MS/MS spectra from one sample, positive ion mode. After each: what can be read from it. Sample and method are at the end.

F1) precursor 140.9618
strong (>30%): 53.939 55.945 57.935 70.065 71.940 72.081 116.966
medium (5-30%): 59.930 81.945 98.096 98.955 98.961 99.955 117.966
Likely inorganic or metal-containing ion. Retention 0.5 min.

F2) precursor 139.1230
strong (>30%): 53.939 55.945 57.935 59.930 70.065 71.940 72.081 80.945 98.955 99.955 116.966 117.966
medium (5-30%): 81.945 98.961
Ion formula probably C8H15N2+. Much of the strong signal is not assigned to this ion. Retention 0.5 min.

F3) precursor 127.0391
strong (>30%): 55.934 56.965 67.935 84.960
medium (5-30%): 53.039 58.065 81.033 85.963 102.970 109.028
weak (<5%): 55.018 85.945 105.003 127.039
Ion formula probably C6H7O3+. Much of the strong signal is not assigned to this ion. Retention 0.7 min.

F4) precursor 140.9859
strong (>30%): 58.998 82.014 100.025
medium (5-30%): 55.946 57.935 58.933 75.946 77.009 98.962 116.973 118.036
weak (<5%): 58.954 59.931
Probably not a sample metabolite as such: magnesium adduct ion, MgC4H5O2S+. Retention 0.7 min.

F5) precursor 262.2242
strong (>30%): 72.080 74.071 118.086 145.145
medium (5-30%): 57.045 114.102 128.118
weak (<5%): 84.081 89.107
Candidate ion formulas, none certain: C11H28N5O2+ (100% of fragment height). The first would be C11H27N5O2 as [M+H]+. Assuming C11H28N5O2+: assigned ions: 145.145 C6H17N4+, 128.118 C6H14N3+, 118.086 C5H12NO2+, 114.102 C5H12N3+, 89.107 C4H13N2+, 84.081 C5H10N+, 72.080 C4H10N+, 57.045 C2H5N2+. Retention 0.7 min.

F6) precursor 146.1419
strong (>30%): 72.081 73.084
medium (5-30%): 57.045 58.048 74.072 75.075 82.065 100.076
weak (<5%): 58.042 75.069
Fragments with one fitting formula: 74.072 C2H8N3+, 72.081 C4H10N+, 57.045 C2H5N2+. Retention 0.7 min.

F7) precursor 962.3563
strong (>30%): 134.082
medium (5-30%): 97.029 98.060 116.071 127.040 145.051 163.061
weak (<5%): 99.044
Fragments with one fitting formula: 145.051 C7H5N4+, 98.060 C5H8NO+, 97.029 C5H5O2+. Retention 0.8 min.

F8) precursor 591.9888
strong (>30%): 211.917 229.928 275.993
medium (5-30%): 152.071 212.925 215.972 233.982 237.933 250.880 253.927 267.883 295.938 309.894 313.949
Likely inorganic or metal-containing ion. Retention 0.8 min.

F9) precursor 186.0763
strong (>30%): 68.049 [C4H6N+] 72.937 80.049 [C5H6N+] 82.065 [C5H8N+] 84.044 [C4H6NO+] 108.081 [C7H10N+ (loss of CH2O4)] 126.055 [C6H8NO2+ (loss of C2H4O2)] 136.076 168.102
medium (5-30%): 55.934 90.948 91.054 [C7H7+ (loss of CH5NO4)] 124.076 [C7H10NO+ (loss of CH2O3)] 144.066 [C6H10NO3+ (loss of C2H2O)]
Ion formula C8H12NO4+; adduct and structure open. Retention 0.9 min.

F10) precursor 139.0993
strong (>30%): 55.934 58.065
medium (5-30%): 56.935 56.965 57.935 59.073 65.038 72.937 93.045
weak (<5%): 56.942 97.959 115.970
Fragments with one fitting formula: 93.045 C5H5N2+, 65.038 C5H5+, 58.065 C3H8N+. Retention 0.9 min.

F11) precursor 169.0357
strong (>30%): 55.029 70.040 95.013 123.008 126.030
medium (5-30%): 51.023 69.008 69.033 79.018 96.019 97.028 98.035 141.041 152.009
Ion formula C5H5N4O3+; adduct and structure open. Retention 0.9 min.

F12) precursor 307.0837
strong (>30%): 137.060 [C8H9O2+]
medium (5-30%): 91.054 [C7H7+] 119.049 [C8H7O+]
weak (<5%): 84.044
Ion formula probably C15H16ClN2O3+. Retention 1.0 min.
Chance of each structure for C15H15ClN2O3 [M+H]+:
1-(4-chlorophenyl)-3-[2-(3,4-dihydroxyphenyl)ethyl]urea, O=C(NCCc1ccc(O)c(O)c1)Nc1ccc(Cl)cc1 (0.12)
none of these (0.88)

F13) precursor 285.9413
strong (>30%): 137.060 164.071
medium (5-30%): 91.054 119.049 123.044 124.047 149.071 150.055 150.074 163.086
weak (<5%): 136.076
Not annotated. Retention 1.0 min.

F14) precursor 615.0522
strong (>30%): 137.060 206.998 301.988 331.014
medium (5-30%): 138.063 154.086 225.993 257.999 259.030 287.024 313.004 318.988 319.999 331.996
Fragments with one fitting formula: 154.086 C8H12NO2+, 137.060 C8H9O2+. Retention 1.0 min.

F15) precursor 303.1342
strong (>30%): 137.060 [C8H9O2+] 150.055 [C8H8NO2+]
medium (5-30%): 84.081 [C5H10N+] 86.060 [C4H8NO+] 91.054 [C7H7+] 107.049 [C7H7O+] 114.055 [C5H8NO2+] 122.060 [C7H8NO+] 135.044 [C8H7O2+] 151.063 [C8H9NO2+•] 152.070 [C8H10NO2+] 164.071 [C9H10NO2+] 241.085 [C15H13O3+ (loss of CH6N2O)] 257.148
C16H19N2O4+; most likely C16H18N2O4 as [M+H]+. No structure assigned. Retention 1.0 min.

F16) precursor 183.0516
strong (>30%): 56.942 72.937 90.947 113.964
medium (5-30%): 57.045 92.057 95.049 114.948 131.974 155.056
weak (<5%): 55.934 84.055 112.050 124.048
Ion formula probably C6H7N4O3+. This spectrum alone may not be enough to confirm it. Much of the strong signal is not assigned to this ion. Retention 1.1 min.

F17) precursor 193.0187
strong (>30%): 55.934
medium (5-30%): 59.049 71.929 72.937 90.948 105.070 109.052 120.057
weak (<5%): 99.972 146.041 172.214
Unknown. Retention 1.1 min.

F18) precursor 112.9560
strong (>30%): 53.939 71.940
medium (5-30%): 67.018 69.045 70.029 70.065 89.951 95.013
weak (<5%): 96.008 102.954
Not annotated. Retention 1.1 min.

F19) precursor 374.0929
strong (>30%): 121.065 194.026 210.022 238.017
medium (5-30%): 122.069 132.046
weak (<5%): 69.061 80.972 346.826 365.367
Fragments with one fitting formula: 121.065 C8H9O+. Retention 1.2 min.

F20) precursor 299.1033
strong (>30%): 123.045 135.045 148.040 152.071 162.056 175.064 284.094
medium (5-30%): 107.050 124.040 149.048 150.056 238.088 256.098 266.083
Ion formula probably C16H15N2O4+. This ion alone may not settle the call. Retention 1.2 min.

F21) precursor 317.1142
strong (>30%): 164.034 [C8H6NO3+] 165.038
medium (5-30%): 123.044 [C7H7O2+] 124.047 135.044 [C8H7O2+] 152.071 [C8H10NO2+] 153.074 178.050 [C9H8NO3+] 179.053 190.050 [C10H8NO3+] 190.064 191.053 193.086 [C11H13O3+] 221.081 [C12H13O4+ (loss of C4H4N2O)]
Ion formula probably C16H17N2O5+. A better scan would help confirm this. Retention 1.2 min.

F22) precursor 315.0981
strong (>30%): 123.044 [C7H7O2+] 135.044 [C8H7O2+] 150.055 [C8H8NO2+] 164.034 [C8H6NO3+] 176.035 [C9H6NO3+] 242.082 [C14H12NO3+ (loss of C2H3NO2)] 252.066
medium (5-30%): 107.049 [C7H7O+] 224.071 228.066 253.050 [C15H9O4+ (loss of CH6N2O)] 270.077 280.061 298.072
C16H15N2O5+; most likely C16H14N2O5 as [M+H]+. No structure assigned. Retention 1.2 min.

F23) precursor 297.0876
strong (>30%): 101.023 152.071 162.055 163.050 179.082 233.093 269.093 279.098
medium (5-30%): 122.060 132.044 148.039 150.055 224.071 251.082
Ion formula probably C16H13N2O4+. Retention 1.2 min.

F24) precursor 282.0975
strong (>30%): 134.096 [C9H12N+] 151.076 [C9H11O2+] 176.071 [C10H10NO2+] 222.077 [C11H12NO4+ (loss of C2H4O2)] 236.071
medium (5-30%): 85.028 [C4H5O2+] 91.054 [C7H7+] 208.075 211.135 218.082 236.093 239.058 254.081 264.065
C13H16NO6+; most likely C13H15NO6 as [M+H]+. No structure assigned. Retention 1.4 min.

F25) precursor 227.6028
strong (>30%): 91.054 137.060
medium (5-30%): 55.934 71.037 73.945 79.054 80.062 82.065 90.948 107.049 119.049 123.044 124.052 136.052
No annotation. Retention 1.4 min.

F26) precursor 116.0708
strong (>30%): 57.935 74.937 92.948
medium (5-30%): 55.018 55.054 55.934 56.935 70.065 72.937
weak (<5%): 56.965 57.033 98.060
Ion formula C5H10NO2+; adduct and structure open. Much of the strong signal is not assigned to this ion. Retention 1.7 min.

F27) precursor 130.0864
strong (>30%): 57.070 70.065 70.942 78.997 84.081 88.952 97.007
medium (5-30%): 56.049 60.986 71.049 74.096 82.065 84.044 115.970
C6H12NO2+; most likely C6H11NO2 as [M+H]+. No structure assigned. Much of the strong signal is not assigned to this ion. Retention 1.8 min.

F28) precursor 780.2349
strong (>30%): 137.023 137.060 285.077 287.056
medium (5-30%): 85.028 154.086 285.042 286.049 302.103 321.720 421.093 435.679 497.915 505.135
Fragments with one fitting formula: 154.086 C8H12NO2+, 137.060 C8H9O2+, 85.028 C4H5O2+. Retention 1.9 min.

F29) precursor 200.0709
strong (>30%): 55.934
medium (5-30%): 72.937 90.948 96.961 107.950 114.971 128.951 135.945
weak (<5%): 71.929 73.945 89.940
Ion formula C12H10NO2+; adduct and structure open. This ion alone may not settle the call. Much of the strong signal is not assigned to this ion. Retention 2.0 min.

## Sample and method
Organism or sample type: Piper
Acquired on: Orbitrap ID-X
Preparation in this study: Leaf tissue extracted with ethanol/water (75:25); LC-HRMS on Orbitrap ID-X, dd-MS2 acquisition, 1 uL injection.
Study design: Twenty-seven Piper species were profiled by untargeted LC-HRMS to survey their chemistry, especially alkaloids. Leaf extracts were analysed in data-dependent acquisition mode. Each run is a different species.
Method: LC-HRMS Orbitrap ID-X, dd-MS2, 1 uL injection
Extract: ethanol/water 75:25
Material: leaf
Data set: Piper Plants LC-HRMS Screening
